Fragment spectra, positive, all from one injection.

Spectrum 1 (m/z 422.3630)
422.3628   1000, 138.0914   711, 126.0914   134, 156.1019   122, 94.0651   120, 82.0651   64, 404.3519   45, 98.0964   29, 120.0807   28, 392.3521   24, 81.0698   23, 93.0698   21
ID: Tentative composition C26H48NO3+. This scan alone may not settle the call. Confidence 0.88.
Annotated peaks: 82.0651 C5H8N+; 94.0651 C6H8N+; 98.0964 C6H12N+; 126.0914 C7H12NO+; 138.0914 C8H12NO+; 156.1019 C8H14NO2+; 404.3519 C26H46NO2+ (H2O lost); 422.3628 C26H48NO3+ precursor

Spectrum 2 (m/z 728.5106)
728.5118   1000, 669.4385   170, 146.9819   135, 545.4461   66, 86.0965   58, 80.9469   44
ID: Tentative composition C38H74NNaO8P+. Class: Glycerophospholipids. The selected precursor is its M+2 isotope peak. Confidence 0.90.

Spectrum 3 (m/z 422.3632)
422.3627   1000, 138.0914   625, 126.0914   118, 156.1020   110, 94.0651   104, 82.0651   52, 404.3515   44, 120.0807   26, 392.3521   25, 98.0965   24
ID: Tentative composition C26H48NO3+. This scan alone may not settle the call. Confidence 0.88.
Annotated peaks: 82.0651 C5H8N+; 94.0651 C6H8N+; 120.0807 C8H10N+; 126.0914 C7H12NO+; 138.0914 C8H12NO+; 156.1020 C8H14NO2+; 404.3515 C26H46NO2+ (H2O lost); 422.3627 C26H48NO3+ precursor

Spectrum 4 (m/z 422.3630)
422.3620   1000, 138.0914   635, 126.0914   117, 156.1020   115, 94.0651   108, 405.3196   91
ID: Tentative composition C26H48NO3+. Confidence 0.90.
Annotated peaks: 94.0651 C6H8N+; 126.0914 C7H12NO+; 138.0914 C8H12NO+; 156.1020 C8H14NO2+; 422.3620 C26H48NO3+ precursor

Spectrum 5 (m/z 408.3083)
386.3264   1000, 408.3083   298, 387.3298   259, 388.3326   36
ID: Composition C22H43NNaO4+; not identified further. This ion alone may not settle the call. Some main peaks are unassigned, so the spectrum may be mixed.

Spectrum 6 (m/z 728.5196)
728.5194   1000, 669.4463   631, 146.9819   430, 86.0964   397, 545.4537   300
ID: Likely the lipid PC 30:0 (C38H76NO8P, [M+Na]+). Confidence 0.86.
Annotated peaks: 86.0964 C5H12N+; 146.9819 C2H5NaO4P+; 545.4537 C33H62NaO4+ (C5H14NO4P lost); 669.4463 C35H67NaO8P+ (C3H9N lost); 728.5194 C38H76NNaO8P+ precursor

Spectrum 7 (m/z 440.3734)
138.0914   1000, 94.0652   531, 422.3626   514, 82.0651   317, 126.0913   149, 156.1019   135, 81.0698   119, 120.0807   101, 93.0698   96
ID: Tentative composition C26H50NO4+. Confidence 0.88.
Annotated peaks: 81.0698 C6H9+; 82.0651 C5H8N+; 93.0698 C7H9+; 94.0652 C6H8N+; 120.0807 C8H10N+; 126.0913 C7H12NO+; 138.0914 C8H12NO+; 156.1019 C8H14NO2+; 422.3626 C26H48NO3+ (H2O lost)

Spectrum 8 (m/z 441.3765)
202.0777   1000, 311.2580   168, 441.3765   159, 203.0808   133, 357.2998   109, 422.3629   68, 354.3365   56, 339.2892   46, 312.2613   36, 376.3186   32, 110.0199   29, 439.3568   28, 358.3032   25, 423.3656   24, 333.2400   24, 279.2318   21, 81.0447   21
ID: Tentative composition C26H50NO4+. The selected precursor is its M+1 isotope peak.

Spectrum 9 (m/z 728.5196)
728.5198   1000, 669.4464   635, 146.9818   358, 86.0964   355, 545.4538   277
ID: Likely the lipid PC 30:0 (C38H76NO8P, [M+Na]+). Confidence 0.86.
Annotated peaks: 86.0964 C5H12N+; 146.9818 C2H5NaO4P+; 545.4538 C33H62NaO4+ (C5H14NO4P lost); 669.4464 C35H67NaO8P+ (C3H9N lost); 728.5198 C38H76NNaO8P+ precursor

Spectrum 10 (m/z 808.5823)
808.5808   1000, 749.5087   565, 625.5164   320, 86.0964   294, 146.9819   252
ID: Likely the lipid PC 36:2 (C44H84NO8P, [M+Na]+). Confidence 0.82.
Annotated peaks: 86.0964 C5H12N+; 146.9819 C2H5NaO4P+; 749.5087 C41H75NaO8P+ (C3H9N lost); 808.5808 C44H84NNaO8P+ precursor

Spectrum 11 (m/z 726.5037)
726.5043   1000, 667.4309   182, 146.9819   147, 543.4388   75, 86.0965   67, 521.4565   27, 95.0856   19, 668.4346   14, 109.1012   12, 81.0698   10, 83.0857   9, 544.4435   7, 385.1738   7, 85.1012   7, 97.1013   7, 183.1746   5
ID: Ion C38H74NNaO8P+, likely [M+Na]+ of C38H74NO8P; structure open. Class: Glycerophospholipids. Confidence 0.83.
Annotated peaks: 81.0698 C6H9+; 83.0857 C6H11+; 86.0965 C5H12N+; 95.0856 C7H11+; 109.1012 C8H13+; 146.9819 C2H5NaO4P+; 521.4565 C33H61O4+; 543.4388 C33H60NaO4+ (C5H14NO4P lost); 667.4309 C35H65NaO8P+ (C3H9N lost); 726.5043 C38H74NNaO8P+ precursor

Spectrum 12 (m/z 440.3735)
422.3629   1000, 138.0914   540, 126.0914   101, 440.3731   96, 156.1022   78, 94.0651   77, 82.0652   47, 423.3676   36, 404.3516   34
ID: Tentative composition C26H50NO4+. Confidence 0.88.
Annotated peaks: 82.0652 C5H8N+; 94.0651 C6H8N+; 126.0914 C7H12NO+; 138.0914 C8H12NO+; 156.1022 C8H14NO2+; 422.3629 C26H48NO3+ (H2O lost); 440.3731 C26H50NO4+ precursor

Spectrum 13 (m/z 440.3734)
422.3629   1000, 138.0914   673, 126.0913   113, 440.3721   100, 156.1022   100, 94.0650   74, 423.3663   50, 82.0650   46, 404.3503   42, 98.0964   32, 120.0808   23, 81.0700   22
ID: Tentative composition C26H50NO4+. Confidence 0.88.
Annotated peaks: 82.0650 C5H8N+; 94.0650 C6H8N+; 126.0913 C7H12NO+; 138.0914 C8H12NO+; 156.1022 C8H14NO2+; 422.3629 C26H48NO3+ (H2O lost); 440.3721 C26H50NO4+ precursor

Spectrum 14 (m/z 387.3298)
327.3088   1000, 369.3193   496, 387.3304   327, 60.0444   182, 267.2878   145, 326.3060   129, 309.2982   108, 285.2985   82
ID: Composition C22H44NO4+; not identified further. The selected precursor is its M+1 isotope peak.

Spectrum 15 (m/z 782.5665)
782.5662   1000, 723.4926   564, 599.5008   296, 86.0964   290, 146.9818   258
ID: Likely the lipid PC 34:1 (C42H82NO8P, [M+Na]+). Confidence 0.79.
Annotated peaks: 86.0964 C5H12N+; 146.9818 C2H5NaO4P+; 599.5008 C37H68NaO4+ (C5H14NO4P lost); 723.4926 C39H73NaO8P+ (C3H9N lost); 782.5662 C42H82NNaO8P+ precursor
